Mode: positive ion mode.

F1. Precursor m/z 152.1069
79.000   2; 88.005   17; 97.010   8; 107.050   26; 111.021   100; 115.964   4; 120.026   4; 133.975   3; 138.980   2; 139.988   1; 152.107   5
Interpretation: Best ion formula, uncertain: C9H14NO+. Much of the strong signal is not assigned to this ion. It comes off at 12.8 min.

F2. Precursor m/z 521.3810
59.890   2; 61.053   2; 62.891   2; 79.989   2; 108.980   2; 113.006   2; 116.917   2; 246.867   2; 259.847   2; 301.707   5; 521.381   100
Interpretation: Best ion formula, uncertain: C29H54NaO6+. Another ion of the same compound would help confirm this. It comes off at 12.8 min.

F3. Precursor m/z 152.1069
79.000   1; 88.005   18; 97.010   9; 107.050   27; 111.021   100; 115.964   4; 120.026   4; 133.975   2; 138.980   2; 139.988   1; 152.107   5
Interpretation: Best ion formula, uncertain: C9H14NO+. Much of the strong signal is not assigned to this ion. It comes off at 13.0 min.

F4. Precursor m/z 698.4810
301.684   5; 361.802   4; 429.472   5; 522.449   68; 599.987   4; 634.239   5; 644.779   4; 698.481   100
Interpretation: Ion C36H69NNaO10+, likely [M+Na]+ of C36H69NO10; structure open. Another ion of the same compound would help confirm this. It comes off at 12.9 min.
Peaks: m/z 698.481 C36H69NNaO10+ (precursor) | m/z 522.449 C30H61NNaO4+

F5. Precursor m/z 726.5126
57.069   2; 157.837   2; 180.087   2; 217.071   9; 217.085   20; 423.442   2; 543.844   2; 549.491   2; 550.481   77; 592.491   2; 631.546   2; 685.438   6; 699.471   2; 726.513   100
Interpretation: Ion C38H73NNaO10+, likely [M+Na]+ of C38H73NO10; structure open. It comes off at 12.9 min.
Peaks: m/z 726.513 C38H73NNaO10+ (precursor) | m/z 550.481 C32H65NNaO4+ | m/z 217.071 C9H13O6+
Ranked candidates for C38H73NO10 [M+Na]+: Alpha-Galactouronosylceramide II, CCCCCCCCCCCCCCCC(O)C(COC1OC(C(=O)O)C(O)C(O)C1O)NC(=O)C(O)CCCCCCCCCCCC: 0.30 | CCCCCCCCCCCCCCC(O)C(O)C(COC1OC(C(=O)O)C(O)C(O)C1O)NC(=O)CCCCCCCCCCCCC (in silico): 0.05 | other: 0.65

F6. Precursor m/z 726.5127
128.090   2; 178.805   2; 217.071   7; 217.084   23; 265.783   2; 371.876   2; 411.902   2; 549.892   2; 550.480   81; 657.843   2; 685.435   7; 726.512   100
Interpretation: Ion C38H73NNaO10+, likely [M+Na]+ of C38H73NO10; structure open. It comes off at 12.8 min.
Peaks: m/z 726.512 C38H73NNaO10+ (precursor) | m/z 550.480 C32H65NNaO4+ | m/z 217.071 C9H13O6+
Ranked candidates for C38H73NO10 [M+Na]+: Alpha-Galactouronosylceramide II, CCCCCCCCCCCCCCCC(O)C(COC1OC(C(=O)O)C(O)C(O)C1O)NC(=O)C(O)CCCCCCCCCCCC: 0.30 | CCCCCCCCCCCCCCC(O)C(O)C(COC1OC(C(=O)O)C(O)C(O)C1O)NC(=O)CCCCCCCCCCCCC (in silico): 0.05 | other: 0.65

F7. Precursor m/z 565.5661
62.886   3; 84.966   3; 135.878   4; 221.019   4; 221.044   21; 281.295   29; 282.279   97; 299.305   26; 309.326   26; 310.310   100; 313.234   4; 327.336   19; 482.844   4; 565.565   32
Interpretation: Likely N-[2-(hexadecanoylamino)ethyl]octadecanamide, CCCCCCCCCCCCCCCCCC(=O)NCCNC(=O)CCCCCCCCCCCCCCC or a close isomer (C36H72N2O2, [M+H]+). It comes off at 13.0 min.
Peaks: m/z 565.565 C36H73N2O2+ (precursor) | m/z 310.310 C20H40NO+ | m/z 309.326 C20H41N2+ | m/z 299.305 C18H39N2O+ | m/z 282.279 C18H36NO+ | m/z 281.295 C18H37N2+
Ranked candidates for C36H72N2O2 [M+H]+: N-[2-(hexadecanoylamino)ethyl]octadecanamide, CCCCCCCCCCCCCCCCCC(=O)NCCNC(=O)CCCCCCCCCCCCCCC: 0.72 | other: 0.28

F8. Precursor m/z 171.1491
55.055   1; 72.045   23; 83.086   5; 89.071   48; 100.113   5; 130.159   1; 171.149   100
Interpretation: Ion C9H19N2O+, likely [M+H]+ of C9H18N2O; structure open. It comes off at 13.0 min.
Peaks: m/z 171.149 C9H19N2O+ (precursor) | m/z 100.113 C6H14N+ | m/z 89.071 C3H9N2O+ | m/z 83.086 C6H11+ | m/z 72.045 C3H6NO+
Ranked candidates for C9H18N2O [M+H]+: 3-Cyclohexyl-1,1-dimethylurea, CN(C)C(=O)NC1CCCCC1: 0.28 | other: 0.72

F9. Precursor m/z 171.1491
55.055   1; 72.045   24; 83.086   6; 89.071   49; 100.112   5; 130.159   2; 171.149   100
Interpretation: Ion C9H19N2O+, likely [M+H]+ of C9H18N2O; structure open. It comes off at 12.8 min.
Peaks: m/z 171.149 C9H19N2O+ (precursor) | m/z 100.112 C6H14N+ | m/z 89.071 C3H9N2O+ | m/z 83.086 C6H11+ | m/z 72.045 C3H6NO+
Ranked candidates for C9H18N2O [M+H]+: 3-Cyclohexyl-1,1-dimethylurea, CN(C)C(=O)NC1CCCCC1: 0.28 | other: 0.72

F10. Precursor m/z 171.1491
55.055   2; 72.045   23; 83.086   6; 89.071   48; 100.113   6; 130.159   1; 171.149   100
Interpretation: Ion C9H19N2O+, likely [M+H]+ of C9H18N2O; structure open. It comes off at 12.9 min.
Peaks: m/z 171.149 C9H19N2O+ (precursor) | m/z 100.113 C6H14N+ | m/z 89.071 C3H9N2O+ | m/z 83.086 C6H11+ | m/z 72.045 C3H6NO+
Ranked candidates for C9H18N2O [M+H]+: 3-Cyclohexyl-1,1-dimethylurea, CN(C)C(=O)NC1CCCCC1: 0.28 | other: 0.72

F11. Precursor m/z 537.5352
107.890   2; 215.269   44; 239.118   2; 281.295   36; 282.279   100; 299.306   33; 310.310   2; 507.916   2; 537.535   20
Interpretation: Likely N-[2-(hexadecanoylamino)ethyl]hexadecanamide, CCCCCCCCCCCCCCCC(=O)NCCNC(=O)CCCCCCCCCCCCCCC or a close isomer (C34H68N2O2, [M+H]+). Likely class: Fatty Acyls. It comes off at 13.0 min.
Peaks: m/z 537.535 C34H69N2O2+ (precursor) | m/z 299.306 C18H39N2O+ | m/z 282.279 C18H36NO+ | m/z 281.295 C18H37N2+
Ranked candidates for C34H68N2O2 [M+H]+: N-[2-(hexadecanoylamino)ethyl]hexadecanamide, CCCCCCCCCCCCCCCC(=O)NCCNC(=O)CCCCCCCCCCCCCCC: 0.71 | 2-hexyl-N-[2-(2-hexyldecanoylamino)ethyl]decanamide, CCCCCCCCC(CCCCCC)C(=O)NCCNC(=O)C(CCCCCC)CCCCCCCC: 0.04 | other: 0.25

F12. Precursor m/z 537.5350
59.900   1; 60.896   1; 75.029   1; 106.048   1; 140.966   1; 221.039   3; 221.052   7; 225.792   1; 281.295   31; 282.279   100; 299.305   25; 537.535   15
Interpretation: Likely N-[2-(hexadecanoylamino)ethyl]hexadecanamide, CCCCCCCCCCCCCCCC(=O)NCCNC(=O)CCCCCCCCCCCCCCC or a close isomer (C34H68N2O2, [M+H]+). Likely class: Fatty Acyls. It comes off at 12.9 min.
Peaks: m/z 537.535 C34H69N2O2+ (precursor) | m/z 299.305 C18H39N2O+ | m/z 282.279 C18H36NO+ | m/z 281.295 C18H37N2+
Ranked candidates for C34H68N2O2 [M+H]+: N-[2-(hexadecanoylamino)ethyl]hexadecanamide, CCCCCCCCCCCCCCCC(=O)NCCNC(=O)CCCCCCCCCCCCCCC: 0.72 | 2-hexyl-N-[2-(2-hexyldecanoylamino)ethyl]decanamide, CCCCCCCCC(CCCCCC)C(=O)NCCNC(=O)C(CCCCCC)CCCCCCCC: 0.04 | other: 0.24

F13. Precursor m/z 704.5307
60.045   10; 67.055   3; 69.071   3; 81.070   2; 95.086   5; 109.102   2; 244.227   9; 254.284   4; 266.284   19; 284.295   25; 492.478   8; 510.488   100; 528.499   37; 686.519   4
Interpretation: [M+H]+ of C38H73NO10; a weak lead is Alpha-Galactouronosylceramide II, CCCCCCCCCCCCCCCC(O)C(COC1OC(C(=O)O)C(O)C(O)C1O)NC(=O)C(O)CCCCCCCCCCCC or something close to it. Likely class: Sphingolipids. It comes off at 12.9 min.
Peaks: m/z 528.499 C32H66NO4+ | m/z 510.488 C32H64NO3+ | m/z 492.478 C32H62NO2+ | m/z 284.295 C18H38NO+ | m/z 244.227 C14H30NO2+ | m/z 95.086 C7H11+ | m/z 60.045 C2H6NO+
Ranked candidates for C38H73NO10 [M+H]+: Alpha-Galactouronosylceramide II, CCCCCCCCCCCCCCCC(O)C(COC1OC(C(=O)O)C(O)C(O)C1O)NC(=O)C(O)CCCCCCCCCCCC: 0.69 | other: 0.31

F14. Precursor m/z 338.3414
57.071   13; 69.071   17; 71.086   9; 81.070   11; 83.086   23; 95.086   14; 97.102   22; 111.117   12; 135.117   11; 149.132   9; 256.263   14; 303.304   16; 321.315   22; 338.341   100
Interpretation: Ion C22H44NO+, likely [M+H]+ of C22H43NO; structure open. Likely class: Fatty Acyls. It comes off at 13.0 min.
Peaks: m/z 338.341 C22H44NO+ (precursor) | m/z 321.315 C22H41O+ | m/z 256.263 C16H34NO+ | m/z 149.132 C11H17+ | m/z 135.117 C10H15+ | m/z 111.117 C8H15+ | m/z 97.102 C7H13+ | m/z 95.086 C7H11+ | m/z 83.086 C6H11+ | m/z 81.070 C6H9+ | m/z 71.086 C5H11+ | m/z 69.071 C5H9+ | m/z 57.071 C4H9+

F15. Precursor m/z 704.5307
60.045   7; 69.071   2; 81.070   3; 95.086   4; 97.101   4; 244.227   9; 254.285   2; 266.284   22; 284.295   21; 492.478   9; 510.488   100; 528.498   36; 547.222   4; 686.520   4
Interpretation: [M+H]+ of C38H73NO10; a weak lead is Alpha-Galactouronosylceramide II, CCCCCCCCCCCCCCCC(O)C(COC1OC(C(=O)O)C(O)C(O)C1O)NC(=O)C(O)CCCCCCCCCCCC or something close to it. Likely class: Sphingolipids. It comes off at 12.8 min.
Peaks: m/z 528.498 C32H66NO4+ | m/z 510.488 C32H64NO3+ | m/z 492.478 C32H62NO2+ | m/z 284.295 C18H38NO+ | m/z 266.284 C18H36N+ | m/z 244.227 C14H30NO2+ | m/z 95.086 C7H11+ | m/z 60.045 C2H6NO+
Ranked candidates for C38H73NO10 [M+H]+: Alpha-Galactouronosylceramide II, CCCCCCCCCCCCCCCC(O)C(COC1OC(C(=O)O)C(O)C(O)C1O)NC(=O)C(O)CCCCCCCCCCCC: 0.69 | other: 0.31

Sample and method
Source given for the study: environmental samples
Sample metadata: method: laboratory 8; material: marine dissolved organic matter, PPL extract; extract: PPL solid-phase extraction
Project: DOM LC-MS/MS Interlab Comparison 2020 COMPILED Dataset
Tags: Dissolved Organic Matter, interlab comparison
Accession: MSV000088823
